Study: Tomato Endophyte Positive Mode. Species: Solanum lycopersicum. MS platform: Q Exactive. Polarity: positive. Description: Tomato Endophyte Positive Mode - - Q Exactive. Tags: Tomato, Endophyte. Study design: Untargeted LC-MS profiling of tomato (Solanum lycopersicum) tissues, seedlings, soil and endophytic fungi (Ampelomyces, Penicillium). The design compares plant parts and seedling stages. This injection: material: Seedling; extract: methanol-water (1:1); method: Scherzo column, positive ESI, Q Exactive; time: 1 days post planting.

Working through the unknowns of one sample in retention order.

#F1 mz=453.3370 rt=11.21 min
201.1638: 1000 (C15H21+), 119.0856: 906 (C9H11+), 95.0856: 868 (C7H11+), 189.1639: 760 (C14H21+), 407.3313: 701 (C29H43O+ loss of CH2O2), 107.0856: 648 (C8H11+), 187.1482: 610 (C14H19+), 133.1012: 596 (C10H13+), 145.1013: 596 (C11H13+), 159.1171: 565 (C12H15+), 121.1013: 558 (C9H13+), 219.1745: 519 (C15H23O+), 105.0699: 507 (C8H9+), 81.0701: 431 (C6H9+), 213.1640: 416 (C16H21+), 453.3379: 406 (C30H45O3+ precursor), 93.0700: 397 (C7H9+), 109.1013: 376 (C8H13+), 175.1482: 350 (C13H19+), 215.1797: 328 (C16H23+), 147.1168: 323 (C11H15+), 135.1170: 318 (C10H15+), 173.1324: 315 (C13H17+), 161.1324: 295 (C12H17+), 131.0856: 274 (C10H11+), 203.1797: 273 (C15H23+), 177.1637: 245 (C13H21+), 235.1692: 236 (C15H23O2+)
Annotation: Ion formula probably C30H45O3+. A better scan would help confirm this. Confidence 0.67.

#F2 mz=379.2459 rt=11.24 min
379.2463: 1000 (C22H35O5+ precursor), 149.0598: 178 (C9H9O2+), 109.1013: 131 (C8H13+), 81.0700: 102 (C6H9+), 358.1655: 90, 137.0964: 78 (C9H13O+), 333.2064: 73 (C20H29O4+ loss of C2H6O), 95.0855: 73 (C7H11+), 93.0700: 72 (C7H9+), 287.1643: 67, 229.1797: 67 (C13H25O3+), 119.0856: 66 (C9H11+), 173.1175: 64 (C9H17O3+), 107.0856: 63 (C8H11+), 109.0649: 63 (C7H9O+), 91.0542: 62 (C7H7+), 79.0544: 59 (C6H7+), 135.0806: 59 (C9H11O+), 275.1997: 55 (C18H27O2+), 123.0807: 54 (C8H11O+), 305.2088: 48, 358.6667: 45, 105.0703: 44 (C8H9+), 97.1013: 38 (C7H13+), 125.0961: 34 (C8H13O+), 121.1015: 33 (C9H13+), 175.0753: 29 (C11H11O2+), 121.0648: 29 (C8H9O+)
Annotation: Ion formula probably C22H35O5+. A better scan would help confirm this. Confidence 0.82.

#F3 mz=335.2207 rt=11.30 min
335.2196: 1000 (C18H32NaO4+ precursor), 125.0962: 785 (C8H13O+), 97.1012: 742 (C7H13+), 79.0544: 555 (C6H7+), 107.0855: 523 (C8H11+), 289.1795: 446, 81.0701: 415 (C6H9+), 93.0699: 408 (C7H9+), 135.0805: 371 (C9H11O+), 91.0543: 341 (C7H7+), 95.0492: 340 (C6H7O+), 83.0857: 313 (C6H11+), 231.1381: 313, 121.0649: 301 (C8H9O+), 119.0856: 292 (C9H11+), 217.1436: 234 (C11H21O4+), 107.0491: 207 (C7H7O+), 105.0699: 193 (C8H9+), 117.0697: 190 (C9H9+), 153.0910: 189 (C9H13O2+), 109.1012: 184 (C8H13+), 95.0856: 183 (C7H11+), 159.0806: 180 (C11H11O+), 271.1690: 136, 105.0335: 129 (C7H5O+), 163.0752: 128 (C10H11O2+), 97.0649: 124 (C6H9O+), 109.0647: 102 (C7H9O+)
Annotation: Ion formula probably C18H32NaO4+. A better scan would help confirm this. Confidence 0.69.

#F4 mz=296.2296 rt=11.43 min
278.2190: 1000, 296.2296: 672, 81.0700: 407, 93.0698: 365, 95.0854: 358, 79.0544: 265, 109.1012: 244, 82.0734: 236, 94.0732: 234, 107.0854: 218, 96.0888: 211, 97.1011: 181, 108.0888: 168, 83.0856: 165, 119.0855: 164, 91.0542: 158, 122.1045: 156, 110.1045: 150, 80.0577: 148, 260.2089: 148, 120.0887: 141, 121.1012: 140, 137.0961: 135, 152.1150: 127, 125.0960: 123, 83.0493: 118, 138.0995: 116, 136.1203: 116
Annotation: Composition C18H31O3+; not identified further. The selected precursor is its M+1 isotope peak. Confidence 0.97.

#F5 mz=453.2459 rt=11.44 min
435.2353: 1000 (C22H36NaO7+ loss of H2O), 453.2451: 857 (C22H38NaO8+ precursor), 101.0961: 190 (C6H13O+), 391.2455: 149 (C21H36NaO5+ loss of CH2O3), 81.0701: 77 (C6H9+), 347.2579: 67, 95.0856: 56 (C7H11+), 147.1168: 47 (C11H15+), 71.0493: 44 (C4H7O+), 389.1920: 38, 93.0698: 33, 107.0856: 31, 121.1012: 31, 105.0700: 30, 119.0854: 29, 109.1012: 29, 406.3311: 29, 195.0992: 28, 447.3459: 27, 349.2353: 27, 379.2851: 27, 183.1378: 27, 97.0649: 26, 407.3337: 25, 79.0544: 24, 187.0390: 23, 197.1535: 22, 91.0543: 22
Annotation: C22H38NaO8+; most likely C22H38O8 as [M+Na]+. No structure assigned. A better scan would help confirm this. Confidence 0.76.

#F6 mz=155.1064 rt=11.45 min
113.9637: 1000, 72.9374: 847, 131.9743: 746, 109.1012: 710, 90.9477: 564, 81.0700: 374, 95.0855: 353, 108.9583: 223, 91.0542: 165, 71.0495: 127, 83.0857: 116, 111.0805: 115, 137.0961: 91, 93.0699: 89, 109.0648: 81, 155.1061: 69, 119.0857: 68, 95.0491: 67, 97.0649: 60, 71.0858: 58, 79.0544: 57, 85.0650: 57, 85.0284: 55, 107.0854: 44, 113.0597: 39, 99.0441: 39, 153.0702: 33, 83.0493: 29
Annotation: C9H15O2+; most likely C9H14O2 as [M+H]+. No structure assigned. Some main peaks are unassigned, so the spectrum may be mixed.

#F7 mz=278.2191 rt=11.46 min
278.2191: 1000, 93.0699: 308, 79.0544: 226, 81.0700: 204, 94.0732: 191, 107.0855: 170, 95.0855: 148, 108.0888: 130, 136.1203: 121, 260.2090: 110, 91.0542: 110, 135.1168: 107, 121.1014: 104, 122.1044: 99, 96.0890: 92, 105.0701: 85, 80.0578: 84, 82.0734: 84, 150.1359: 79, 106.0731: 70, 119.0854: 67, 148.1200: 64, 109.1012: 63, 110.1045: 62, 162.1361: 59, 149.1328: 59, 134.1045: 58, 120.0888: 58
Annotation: Composition C18H29O2+; not identified further. Likely class: Fatty Acyls. The selected precursor is its M+1 isotope peak. Confidence 0.98.

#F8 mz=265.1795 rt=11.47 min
149.0961: 1000 (C10H13O+), 201.1637: 563 (C15H21+ loss of CH2O2 + H2O), 79.0544: 425 (C6H7+), 143.0703: 344 (C7H11O3+), 93.0699: 343 (C7H9+), 107.0855: 299 (C8H11+), 131.0855: 293 (C10H11+), 81.0700: 220 (C6H9+), 95.0855: 219 (C7H11+), 133.1011: 200 (C10H13+), 229.1587: 195 (C16H21O+ loss of 2 H2O), 265.1795: 195 (C16H25O3+ precursor), 145.1012: 188 (C11H13+), 119.0855: 187 (C9H11+), 159.1169: 185 (C12H15+), 247.1691: 167 (C16H23O2+ loss of H2O), 173.1325: 153 (C13H17+ loss of C3H8O3), 91.0542: 151 (C7H7+), 107.0491: 128 (C7H7O+), 105.0699: 126 (C8H9+), 121.1011: 123 (C9H13+), 109.1012: 109 (C8H13+), 97.0648: 101 (C6H9O+), 161.0809: 101, 117.0699: 100 (C9H9+), 185.1325: 71 (C14H17+ loss of C2H8O3), 123.1170: 56 (C9H15+), 95.0492: 48 (C6H7O+)
Annotation: A weak lead: FA 16:4;O, C16H24O3, [M+H]+. Confidence 0.56.

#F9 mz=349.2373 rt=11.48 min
79.0544: 1000 (C6H7+), 107.0855: 986 (C8H11+), 93.0699: 951 (C7H9+), 219.1746: 864 (C15H23O+), 149.0962: 812 (C10H13O+), 81.0700: 746 (C6H9+), 91.0542: 684 (C7H7+), 105.0699: 652 (C8H9+), 349.2373: 645 (C21H33O4+ precursor), 119.0855: 591 (C9H11+), 275.2001: 538 (C18H27O2+ loss of C3H6O2), 133.1012: 467 (C10H13+), 121.1011: 441 (C9H13+), 131.0855: 415 (C10H11+), 95.0855: 408 (C7H11+), 109.1012: 395 (C8H13+), 107.0491: 305 (C7H7O+), 145.1012: 298 (C11H13+), 83.0493: 290 (C5H7O+), 147.1168: 271 (C11H15+), 117.0699: 269 (C9H9+), 159.1170: 241 (C12H15+), 125.0960: 219 (C8H13O+), 109.0647: 213 (C7H9O+), 97.1011: 205 (C7H13+), 135.1167: 188 (C10H15+), 257.1894: 182 (C18H25O+ loss of C3H8O3), 95.0491: 179 (C6H7O+)
Annotation: A weak lead: MG 18:4;O, C21H34O5, [M+H-H2O]+. Confidence 0.58.

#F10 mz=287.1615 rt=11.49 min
287.1617: 1000 (C16H24NaO3+ precursor), 145.1010: 111 (C11H13+), 131.0855: 106 (C10H11+), 175.0757: 86 (C11H11O2+), 121.1014: 83 (C9H13+), 157.1012: 82 (C12H13+), 107.0854: 77 (C8H11+), 269.1903: 75, 119.0856: 74 (C9H11+), 105.0700: 73 (C8H9+), 133.1013: 72 (C10H13+), 173.1326: 68 (C13H17+), 93.0699: 63 (C7H9+), 159.1169: 62 (C12H15+), 171.1168: 60 (C13H15+), 95.0492: 57 (C6H7O+), 91.0543: 56 (C7H7+), 149.0962: 55 (C10H13O+), 95.0854: 55 (C7H11+), 81.0701: 54 (C6H9+), 109.1012: 52 (C8H13+), 117.0701: 50 (C9H9+), 109.0649: 47 (C7H9O+), 213.1277: 45 (C15H17O+ loss of CH7NaO2), 79.0545: 43 (C6H7+), 123.0803: 42 (C8H11O+), 143.0856: 40 (C11H11+), 269.1531: 39
Annotation: C16H24NaO3+; most likely C16H24O3 as [M+Na]+. No structure assigned. Another ion of the same compound would help confirm this. Confidence 0.76.

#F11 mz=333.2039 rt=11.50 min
333.2039: 1000 (C18H30NaO4+ precursor), 287.1639: 198, 91.0544: 116 (C7H7+), 231.1383: 92 (C15H19O2+), 119.0856: 88 (C9H11+), 81.0701: 70 (C6H9+), 163.0750: 69 (C10H11O2+), 135.0804: 66 (C9H11O+), 93.0700: 65 (C7H9+), 175.0756: 62 (C11H11O2+), 105.0699: 62 (C8H9+), 107.0854: 52 (C8H11+), 95.0856: 49 (C7H11+), 133.1014: 48 (C10H13+), 79.0546: 46 (C6H7+), 107.0490: 45 (C7H7O+), 131.0854: 43 (C10H11+), 269.1521: 41, 123.0804: 40 (C8H11O+), 259.1691: 40 (C17H23O2+ loss of CH7NaO2), 109.1011: 37 (C8H13+), 161.0596: 37 (C10H9O2+), 189.0911: 36, 121.0648: 36 (C8H9O+), 147.0805: 36 (C10H11O+), 95.0491: 36 (C6H7O+), 109.0649: 32 (C7H9O+), 145.1012: 31 (C11H13+)
Annotation: C18H30NaO4+; most likely C18H30O4 as [M+Na]+. No structure assigned. Confidence 0.90.

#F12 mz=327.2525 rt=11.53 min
95.0855: 1000 (C7H11+), 81.0700: 920 (C6H9+), 217.1953: 823 (C16H25+), 235.2057: 594 (C16H27O+ loss of C3H8O3), 109.1011: 464 (C8H13+), 133.1012: 358 (C10H13+), 93.0699: 348 (C7H9+), 135.1167: 342 (C10H15+), 309.2419: 339 (C19H33O3+ loss of H2O), 121.1011: 337 (C9H13+), 161.1325: 280 (C12H17+), 147.1167: 279 (C11H15+), 119.0856: 275 (C9H11+), 123.1168: 268 (C9H15+), 91.0542: 250 (C7H7+), 107.0855: 242 (C8H11+), 79.0544: 229 (C6H7+), 137.1325: 217 (C10H17+), 83.0857: 213 (C6H11+), 105.0699: 213 (C8H9+), 97.1012: 163 (C7H13+), 151.1482: 153 (C11H19+), 97.0646: 129 (C6H9O+), 175.1482: 109 (C13H19+), 149.1326: 95 (C11H17+), 99.0806: 79 (C6H11O+), 129.0547: 72 (C6H9O3+), 327.2566: 69 (C19H35O4+ precursor)
Annotation: A weak lead: MG 16:2, C19H34O4, [M+H]+. Confidence 0.68.

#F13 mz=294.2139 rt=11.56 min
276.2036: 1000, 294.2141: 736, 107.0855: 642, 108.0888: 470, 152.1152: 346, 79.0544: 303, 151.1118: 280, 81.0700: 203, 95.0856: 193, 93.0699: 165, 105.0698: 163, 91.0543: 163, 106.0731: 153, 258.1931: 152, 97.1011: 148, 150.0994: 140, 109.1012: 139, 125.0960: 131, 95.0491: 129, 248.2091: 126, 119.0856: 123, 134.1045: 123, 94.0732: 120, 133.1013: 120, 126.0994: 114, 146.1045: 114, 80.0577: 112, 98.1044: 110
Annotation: Composition C18H29O3+; not identified further. The selected precursor is its M+1 isotope peak.

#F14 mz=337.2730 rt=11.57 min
337.2732: 1000 (C21H37O3+ precursor), 81.0700: 749 (C6H9+), 95.0855: 736 (C7H11+), 109.1012: 405 (C8H13+), 93.0699: 245 (C7H9+), 83.0856: 228 (C6H11+), 107.0855: 192 (C8H11+), 79.0544: 174 (C6H7+), 97.1011: 174 (C7H13+), 121.1011: 171 (C9H13+), 91.0542: 134 (C7H7+), 263.2367: 133 (C18H31O+ loss of C3H6O2), 123.1167: 130 (C9H15+), 133.1010: 121 (C10H13+), 119.0855: 121 (C9H11+), 105.0698: 111 (C8H9+), 273.1846: 106, 135.1167: 94 (C10H15+), 149.1325: 86 (C11H17+), 147.1168: 86 (C11H15+), 245.2257: 77 (C18H29+ loss of C3H8O3), 291.1948: 67, 137.1323: 65 (C10H17+), 161.1324: 61 (C12H17+), 97.0648: 60 (C6H9O+), 109.0649: 57 (C7H9O+), 175.1484: 50 (C13H19+), 163.1482: 50 (C12H19+)
Annotation: A weak lead: MG 18:2, C21H38O4, [M+H-H2O]+. Confidence 0.58.

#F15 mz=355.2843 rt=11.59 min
95.0855: 1000 (C7H11+), 81.0700: 967 (C6H9+), 245.2263: 774 (C18H29+), 263.2367: 693 (C18H31O+ loss of C3H8O3), 109.1011: 570 (C8H13+), 337.2737: 446 (C21H37O3+ loss of H2O), 121.1012: 419 (C9H13+), 123.1167: 354 (C9H15+), 93.0699: 343 (C7H9+), 83.0856: 329 (C6H11+), 133.1011: 291 (C10H13+), 107.0855: 289 (C8H11+), 135.1168: 268 (C10H15+), 97.1012: 249 (C7H13+), 79.0544: 242 (C6H7+), 161.1325: 224 (C12H17+), 163.1481: 223 (C12H19+), 149.1325: 222 (C11H17+), 119.0855: 221 (C9H11+), 175.1481: 207 (C13H19+), 91.0542: 199 (C7H7+), 147.1168: 197 (C11H15+), 105.0699: 188 (C8H9+), 97.0648: 135 (C6H9O+), 137.1323: 130 (C10H17+), 151.1481: 115 (C11H19+), 165.1639: 113 (C12H21+), 111.1168: 93 (C8H15+)
Annotation: C21H39O4+; most likely C21H38O4 as [M+H]+. No structure assigned. Confidence 0.96.

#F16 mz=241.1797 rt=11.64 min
71.0494: 1000 (C4H7O+), 81.0700: 427 (C6H9+), 93.0699: 298 (C7H9+), 159.1169: 282 (C12H15+ loss of C2H10O3), 135.1167: 234 (C10H15+), 95.0855: 226 (C7H11+), 149.1325: 136 (C11H17+ loss of C3H8O3), 177.1274: 130 (C12H17O+ loss of C2H8O2), 79.0544: 126 (C6H7+), 131.0855: 114 (C10H11+), 133.1012: 103, 117.0699: 98 (C9H9+), 107.0855: 95 (C8H11+), 91.0542: 87 (C7H7+), 85.0648: 79 (C5H9O+), 105.0698: 49 (C8H9+), 97.0648: 47 (C6H9O+), 209.1538: 35, 111.0803: 34, 121.1011: 34, 99.0804: 31, 95.0492: 29, 83.0856: 28, 109.0647: 24, 83.0492: 24, 119.0856: 23, 109.1010: 19, 149.0962: 19
Annotation: C14H25O3+; most likely C14H24O3 as [M+H]+. No structure assigned. Confidence 0.87.
Ranked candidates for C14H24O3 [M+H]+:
- methyl 12-methoxydodeca-9,11-dienoate, COC=CC=CCCCCCCCC(=O)OC, p=21%
- none of these, p=79%

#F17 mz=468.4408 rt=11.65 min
468.4410: 1000 (C29H58NO3+ precursor), 311.2936: 577 (C20H39O2+), 368.3523: 576 (C23H46NO2+), 102.0913: 300 (C5H12NO+), 85.0649: 90 (C5H9O+), 84.0809: 75 (C5H10N+), 328.3208: 63 (C20H42NO2+), 81.0700: 59 (C6H9+), 123.1165: 40 (C9H15+), 83.0856: 26 (C6H11+), 95.0854: 23 (C7H11+), 71.0858: 22, 85.1014: 18, 97.1010: 15, 128.1069: 13, 184.1692: 12, 109.1009: 9, 394.3661: 9, 412.3782: 8
Annotation: [M+H]+ of C29H57NO3; probably CCCCCCCCCCCCCCCCCC(=O)OCCN1C(C)(C)CC(O)CC1(C)C or a near isomer. Likely class: Fatty Acyls. Confidence 0.71.
Ranked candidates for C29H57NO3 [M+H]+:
- CCCCCCCCCCCCCCCCCC(=O)OCCN1C(C)(C)CC(O)CC1(C)C, p=71%
- none of these, p=29%

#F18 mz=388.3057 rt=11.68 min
173.1173: 1000 (C9H17O3+), 201.1483: 813 (C11H21O3+), 109.1011: 771 (C8H13+), 155.1066: 345 (C9H15O2+), 107.0854: 332 (C8H11+), 93.0698: 261 (C7H9+), 275.2000: 242 (C18H27O2+), 79.0544: 215 (C6H7+), 81.0700: 184 (C6H9+), 97.1012: 180 (C7H13+), 71.0494: 170 (C4H7O+), 119.0856: 167 (C9H11+), 217.1433: 162 (C11H21O4+), 125.0960: 157 (C8H13O+), 95.0854: 149 (C7H11+), 121.1013: 114 (C9H13+), 91.0541: 112 (C7H7+), 83.0856: 105 (C6H11+), 105.0699: 104 (C8H9+), 159.1169: 98 (C12H15+), 255.1949: 94 (C15H27O3+), 133.1010: 91 (C10H13+), 303.2313: 86 (C20H31O2+ loss of CH11NO3), 177.1271: 84 (C12H17O+), 135.0800: 78 (C9H11O+), 145.1009: 71 (C11H13+), 257.1898: 66 (C18H25O+), 131.0856: 64 (C10H11+)
Annotation: C21H42NO5+; most likely C21H38O5 as [M+NH4]+. No structure assigned. Confidence 0.81.

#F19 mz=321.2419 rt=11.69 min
275.2000: 1000 (C18H27O2+ loss of C2H6O), 107.0855: 853 (C8H11+), 79.0544: 364 (C6H7+), 105.0699: 363 (C8H9+), 93.0698: 363 (C7H9+), 149.0961: 346 (C10H13O+), 81.0700: 306 (C6H9+), 119.0855: 286 (C9H11+), 125.0961: 283 (C8H13O+), 133.1011: 261 (C10H13+), 97.1012: 256 (C7H13+), 95.0855: 242 (C7H11+), 91.0542: 240 (C7H7+), 145.1012: 219 (C11H13+), 321.2416: 214 (C20H33O3+ precursor), 147.1168: 209 (C11H15+), 217.1436: 201, 97.0648: 199 (C6H9O+), 131.0855: 187 (C10H11+), 121.1011: 176 (C9H13+), 159.1169: 160 (C12H15+), 257.1896: 157 (C18H25O+ loss of C2H8O2), 87.0805: 156 (C5H11O+), 109.1011: 153 (C8H13+), 135.1168: 145 (C10H15+), 109.0647: 137 (C7H9O+), 85.0649: 132 (C5H9O+), 83.0856: 131 (C6H11+)
Annotation: A weak lead: FA 18:4;O ethyl ester, C20H32O3, [M+H]+. Confidence 0.69.
